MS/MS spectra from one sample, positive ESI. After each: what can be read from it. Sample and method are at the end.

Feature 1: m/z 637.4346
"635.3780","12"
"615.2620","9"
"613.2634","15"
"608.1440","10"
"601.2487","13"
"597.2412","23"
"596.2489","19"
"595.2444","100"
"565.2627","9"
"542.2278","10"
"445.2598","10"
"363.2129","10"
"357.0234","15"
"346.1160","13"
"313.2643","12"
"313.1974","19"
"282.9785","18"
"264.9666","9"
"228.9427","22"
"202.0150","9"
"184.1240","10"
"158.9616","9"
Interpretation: Tentative composition C37H57N4O5+. This ion alone may not settle the call. Some main peaks are unassigned, so the spectrum may be mixed. RT 5.2 min.

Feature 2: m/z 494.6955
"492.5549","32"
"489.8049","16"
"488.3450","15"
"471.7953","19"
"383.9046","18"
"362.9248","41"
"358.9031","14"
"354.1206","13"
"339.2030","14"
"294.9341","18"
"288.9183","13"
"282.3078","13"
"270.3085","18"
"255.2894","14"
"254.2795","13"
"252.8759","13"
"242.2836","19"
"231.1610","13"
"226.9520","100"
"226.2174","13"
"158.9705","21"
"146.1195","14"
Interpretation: Likely inorganic or metal-containing ion. This scan alone may not settle the call. RT 10.7 min.

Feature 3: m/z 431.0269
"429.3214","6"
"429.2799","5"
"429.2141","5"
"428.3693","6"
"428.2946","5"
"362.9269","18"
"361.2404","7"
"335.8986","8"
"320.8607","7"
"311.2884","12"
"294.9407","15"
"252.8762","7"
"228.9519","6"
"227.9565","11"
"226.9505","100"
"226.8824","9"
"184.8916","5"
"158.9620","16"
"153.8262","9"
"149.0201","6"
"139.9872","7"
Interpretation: Likely inorganic or metal-containing ion. RT 10.9 min.

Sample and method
Organism or sample type: Cyanobacteria
Acquired on: maXis
Preparation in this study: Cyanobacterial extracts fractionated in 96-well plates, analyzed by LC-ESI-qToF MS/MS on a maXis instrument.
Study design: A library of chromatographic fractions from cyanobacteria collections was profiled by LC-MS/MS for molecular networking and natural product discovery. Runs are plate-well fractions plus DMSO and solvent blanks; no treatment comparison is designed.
Sample metadata: method: LC-ESI-qToF MS/MS, maXis
Dataset: Cyanobacteria
